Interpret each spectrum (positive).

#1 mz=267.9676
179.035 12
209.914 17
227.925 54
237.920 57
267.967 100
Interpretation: Reads as inorganic or metal-containing ion. (p = 0.80). Observed at 54 s.

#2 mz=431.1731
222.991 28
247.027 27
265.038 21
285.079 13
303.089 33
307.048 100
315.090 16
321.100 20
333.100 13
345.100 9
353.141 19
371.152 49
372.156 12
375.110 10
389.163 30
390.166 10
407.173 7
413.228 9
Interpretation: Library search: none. Tentative formulas, best first: C21H27N4O4S+, score 0.73. Top candidate: [M+H]+ of C21H26N4O4S. Under C21H27N4O4S+: fragments: 389.163 C19H25N4O3S+, 375.110 C17H19N4O4S+, 371.152 C19H23N4O2S+, 353.141 C19H21N4OS+, 345.100 C16H17N4O3S+, 333.100 C15H17N4O3S+, 321.100 C14H17N4O3S+, 315.090 C15H15N4O2S+, 307.048 C12H11N4O4S+, 303.089 C14H15N4O2S+, 285.079 C14H13N4OS+, 265.038 C10H9N4O3S+, 247.027 C10H7N4O2S+. Precursor loses C2H2O to 389.163, C2H4O2 to 371.152. Observed at 187 s.

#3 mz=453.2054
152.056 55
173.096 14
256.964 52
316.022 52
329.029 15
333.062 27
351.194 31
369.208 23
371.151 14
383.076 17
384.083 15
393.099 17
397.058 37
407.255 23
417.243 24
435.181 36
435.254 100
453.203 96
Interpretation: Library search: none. No formula scored well. Observed at 188 s.

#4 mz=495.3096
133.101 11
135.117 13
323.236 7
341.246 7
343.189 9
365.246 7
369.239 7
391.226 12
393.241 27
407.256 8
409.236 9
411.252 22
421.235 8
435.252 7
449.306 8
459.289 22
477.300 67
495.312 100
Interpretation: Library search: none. Tentative formulas, best first: C31H43O5+, score 0.86. Under C31H43O5+: peaks explained: 477.300 C31H41O4+, 459.289 C31H39O3+, 435.252 C28H35O4+, 421.235 C27H33O4+, 411.252 C26H35O4+, 409.236 C26H33O4+, 407.256 C27H35O3+, 393.241 C26H33O3+, 391.226 C26H31O3+, 365.246 C25H33O2+, 343.189 C21H27O4+, 341.246 C23H33O2+, 323.236 C23H31O+, 135.117 C10H15+, 133.101 C10H13+. Precursor loses H2O to 477.300, 2 H2O to 459.289, CH2O2 to 449.306. Observed at 210 s.

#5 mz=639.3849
167.117 26 C9H15N2O+
185.128 9 C9H17N2O2+
195.112 40 C10H15N2O2+
280.165 6 C14H22N3O3+
298.212 5 C15H28N3O3+
308.196 100 C16H26N3O3+
351.238 5 C18H31N4O3+
379.233 78 C19H31N4O4+
393.249 4 C20H33N4O4+
Interpretation: Best ion formula, uncertain: C34H51N6O6+. Class: Carboxylic acids and derivatives. (p = 0.82). Observed at 273 s.

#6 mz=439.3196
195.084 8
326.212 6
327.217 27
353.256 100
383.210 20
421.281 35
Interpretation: Best ion formula, uncertain: C29H43O3+. A better scan would help confirm this. Some main peaks are unassigned, so the spectrum may be mixed. Observed at 453 s.

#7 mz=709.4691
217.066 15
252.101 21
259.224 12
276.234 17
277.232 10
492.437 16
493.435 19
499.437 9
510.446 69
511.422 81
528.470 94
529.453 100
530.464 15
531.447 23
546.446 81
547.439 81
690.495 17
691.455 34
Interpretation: Best ion formula, uncertain: C39H66NO10+. The selected precursor is its M+1 isotope peak. Observed at 504 s.

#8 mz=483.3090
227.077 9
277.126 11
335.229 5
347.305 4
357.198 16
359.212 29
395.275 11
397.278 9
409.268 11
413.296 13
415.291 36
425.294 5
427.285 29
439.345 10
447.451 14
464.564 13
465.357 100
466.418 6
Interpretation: The ion is C30H43O5+. A better scan would help confirm this. Some main peaks are unassigned, so the spectrum may be mixed. Observed at 529 s.

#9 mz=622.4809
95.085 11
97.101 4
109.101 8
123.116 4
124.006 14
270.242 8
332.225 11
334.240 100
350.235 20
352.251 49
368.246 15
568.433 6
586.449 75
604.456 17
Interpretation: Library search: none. No formula scored well. By mass alone: 109.101 C8H13+, 95.085 C7H11+. Observed at 719 s.

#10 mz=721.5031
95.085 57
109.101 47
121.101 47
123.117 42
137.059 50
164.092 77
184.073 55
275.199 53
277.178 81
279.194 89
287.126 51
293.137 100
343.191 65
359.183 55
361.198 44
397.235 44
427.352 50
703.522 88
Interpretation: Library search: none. No formula scored well. By mass alone: 164.092 C7H10N5+, 123.117 C9H15+, 121.101 C9H13+, 109.101 C8H13+, 95.085 C7H11+. Observed at 721 s.

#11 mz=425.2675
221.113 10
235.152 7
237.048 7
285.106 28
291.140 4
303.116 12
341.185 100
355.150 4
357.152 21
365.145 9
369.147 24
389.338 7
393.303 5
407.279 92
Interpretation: Best ion formula, uncertain: C27H37O4+. A better scan would help confirm this. Some main peaks are unassigned, so the spectrum may be mixed. Observed at 764 s.

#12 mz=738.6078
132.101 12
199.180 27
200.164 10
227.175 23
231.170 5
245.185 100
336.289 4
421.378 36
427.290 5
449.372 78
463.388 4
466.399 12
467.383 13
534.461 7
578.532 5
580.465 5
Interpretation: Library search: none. No formula scored well. By mass alone: 132.101 C6H14NO2+. Observed at 852 s.

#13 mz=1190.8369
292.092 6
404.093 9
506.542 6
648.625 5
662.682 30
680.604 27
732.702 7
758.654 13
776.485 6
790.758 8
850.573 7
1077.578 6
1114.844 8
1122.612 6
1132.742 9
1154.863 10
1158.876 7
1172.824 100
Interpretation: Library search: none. No formula scored well. Precursor loses H2O to 1172.824, HCl to 1154.863. Observed at 908 s.

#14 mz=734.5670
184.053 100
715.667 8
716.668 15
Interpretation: The ion is C40H81NO8P+. A better scan would help confirm this. Observed at 1212 s.

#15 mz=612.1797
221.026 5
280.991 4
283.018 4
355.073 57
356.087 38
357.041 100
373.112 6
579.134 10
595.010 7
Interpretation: Reads as siloxane background ion. A better scan would help confirm this. (p = 0.93). Observed at 1258 s.

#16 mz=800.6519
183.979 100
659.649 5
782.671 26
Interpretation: Best ion formula, uncertain: C46H91NO7P+. Observed at 1420 s.

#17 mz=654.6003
97.064 11 C6H9O+
127.075 59 C7H11O2+
245.226 11 C18H29+
262.252 73 C18H32N+
263.236 20 C18H31O+
265.252 10 C18H33O+
280.262 80 C18H34NO+
282.278 13 C18H36NO+
298.273 45 C18H36NO2+
300.325 10 C19H42NO+
316.283 9 C18H38NO3+
356.354 13
386.362 14 C23H48NO3+
426.393 33 C26H52NO3+
442.425 11 C27H56NO3+
482.455 27 C30H60NO3+
618.577 36
636.587 100
Interpretation: The ion is C40H80NO5+. Class: Sphingolipids. (p = 1.00). Observed at 1426 s.

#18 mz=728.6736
95.085 11 C7H11+
97.101 7 C7H13+
109.101 9 C8H13+
252.268 14 C17H34N+
264.268 41 C18H34N+
265.252 20 C18H33O+
280.299 18 C19H38N+
282.278 89 C18H36NO+
292.299 45 C20H38N+
293.283 21 C20H37O+
300.288 31 C18H38NO2+
310.309 98 C20H40NO+
328.320 35 C20H42NO2+
368.315 7 C22H42NO3+
656.633 7 C44H82NO2+ (H8O4 lost)
674.642 43 C44H84NO3+ (3 H2O lost)
692.653 84 C44H86NO4+ (2 H2O lost)
710.664 100 C44H88NO5+ (H2O lost)
Interpretation: A weak lead: Cer 44:0;O5, C44H89NO6, [M+H]+. (p = 0.56). Observed at 1496 s.

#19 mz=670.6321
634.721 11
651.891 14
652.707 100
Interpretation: The ion is C41H84NO5+. A better scan would help confirm this. Some main peaks are unassigned, so the spectrum may be mixed. Observed at 1501 s.

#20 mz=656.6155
252.268 11 C17H34N+
264.268 44 C18H34N+
265.252 19 C18H33O+
270.278 4 C17H36NO+
282.278 100 C18H36NO+
300.289 45 C18H38NO2+
318.299 5 C18H40NO3+
356.351 7 C22H46NO2+
602.586 5 C40H76NO2+ (3 H2O lost)
620.596 30 C40H78NO3+ (2 H2O lost)
638.606 56 C40H80NO4+ (H2O lost)
Interpretation: A weak lead: Cer 40:0;O4, C40H81NO5, [M+H]+. (p = 0.55). Observed at 1547 s.

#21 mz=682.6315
95.085 11 C7H11+
109.101 9 C8H13+
245.226 15 C18H29+
262.252 95 C18H32N+
263.236 24 C18H31O+
264.267 13 C18H34N+
266.284 10 C18H36N+
280.263 100 C18H34NO+
282.278 22 C18H36NO+
284.294 13 C18H38NO+
298.273 57 C18H36NO2+
300.289 14 C18H38NO2+
316.284 10 C18H38NO3+
381.383 10
382.384 9
384.383 13 C24H50NO2+
646.612 50 C42H80NO3+ (2 H2O lost)
664.615 88
Interpretation: C42H84NO5+; most likely C42H83NO5 as [M+H]+. No structure assigned. (p = 0.97). Observed at 1558 s.

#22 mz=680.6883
326.341 19 C21H44NO+
336.361 21 C23H46N+
354.372 40 C23H48NO+
372.383 6 C23H50NO2+
644.668 7 C44H86NO+ (2 H2O lost)
662.678 100 C44H88NO2+ (H2O lost)
Interpretation: Likely the lipid Cer 44:0;O2 (C44H89NO3, [M+H]+). (p = 0.87). Observed at 1575 s.

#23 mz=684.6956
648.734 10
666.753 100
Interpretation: Reads as inorganic or metal-containing ion. (p = 0.65). Observed at 1577 s.

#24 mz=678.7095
323.330 100 C22H43O+
356.383 16
660.804 5
678.701 13
Interpretation: Best ion formula, uncertain: C45H92NO2+. (p = 0.59). Observed at 1621 s.

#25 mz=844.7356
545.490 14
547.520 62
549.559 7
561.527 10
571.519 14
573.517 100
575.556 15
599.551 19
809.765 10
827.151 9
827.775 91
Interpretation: The ion is C53H98NO6+. A better scan would help confirm this. Observed at 1623 s.

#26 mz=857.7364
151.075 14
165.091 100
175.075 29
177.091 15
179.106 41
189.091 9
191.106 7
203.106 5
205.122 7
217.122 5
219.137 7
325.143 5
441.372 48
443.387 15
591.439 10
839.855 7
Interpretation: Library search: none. No formula scored well. By mass alone: 165.091 C10H13O2+, 151.075 C9H11O2+. Observed at 1923 s.

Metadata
Source given for the study: soil microbial community
Instrument: LTQ Orbitrap Velos Pro
Material: arid grassland soil
Treatment: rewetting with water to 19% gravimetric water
Time: 30 min after wet-up
Method: LC-MS/MS positive mode, reversed-phase lipidomics
Data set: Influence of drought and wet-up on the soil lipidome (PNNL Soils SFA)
